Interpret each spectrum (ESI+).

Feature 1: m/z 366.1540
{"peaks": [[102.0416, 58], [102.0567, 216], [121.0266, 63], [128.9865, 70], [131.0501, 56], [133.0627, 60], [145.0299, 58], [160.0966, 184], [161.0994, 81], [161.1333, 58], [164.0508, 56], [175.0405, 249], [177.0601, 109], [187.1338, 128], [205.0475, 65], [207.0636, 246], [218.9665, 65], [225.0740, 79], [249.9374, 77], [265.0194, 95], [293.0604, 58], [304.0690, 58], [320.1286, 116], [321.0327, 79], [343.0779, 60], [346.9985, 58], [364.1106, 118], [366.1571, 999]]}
Ion formula probably C18H24NO7+. The call may need more than this one scan. RT 1.9 min.

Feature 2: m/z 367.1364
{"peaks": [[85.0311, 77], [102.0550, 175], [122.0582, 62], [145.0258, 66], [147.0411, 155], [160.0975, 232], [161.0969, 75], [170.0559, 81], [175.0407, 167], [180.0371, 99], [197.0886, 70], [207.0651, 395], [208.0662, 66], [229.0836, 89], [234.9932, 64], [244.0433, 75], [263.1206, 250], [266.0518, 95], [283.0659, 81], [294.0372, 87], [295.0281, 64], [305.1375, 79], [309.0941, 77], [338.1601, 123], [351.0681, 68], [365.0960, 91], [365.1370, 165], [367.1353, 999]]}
Ion formula probably C16H24NaO8+. This scan alone may not settle the call. RT 1.8 min.

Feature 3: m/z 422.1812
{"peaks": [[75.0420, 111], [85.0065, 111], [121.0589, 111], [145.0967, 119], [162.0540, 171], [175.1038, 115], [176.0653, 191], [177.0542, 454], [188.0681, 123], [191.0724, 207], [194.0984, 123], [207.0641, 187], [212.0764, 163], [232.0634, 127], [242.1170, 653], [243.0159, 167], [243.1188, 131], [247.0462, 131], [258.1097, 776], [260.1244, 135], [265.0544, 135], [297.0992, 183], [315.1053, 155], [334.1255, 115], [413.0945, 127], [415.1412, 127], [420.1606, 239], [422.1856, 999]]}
Losses from the precursor: C6H12O6 to 242.1170. RT 1.9 min.

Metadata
Source: Citrus sinensis
MS platform: maXis 4G
Preparation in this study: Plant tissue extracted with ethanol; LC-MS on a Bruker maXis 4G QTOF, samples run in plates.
Material: Budwood
Strain: Parson Brown
Health: Sick
Genotype: rootstock: Sour Orange
Hlb disease rating: 3.5
Data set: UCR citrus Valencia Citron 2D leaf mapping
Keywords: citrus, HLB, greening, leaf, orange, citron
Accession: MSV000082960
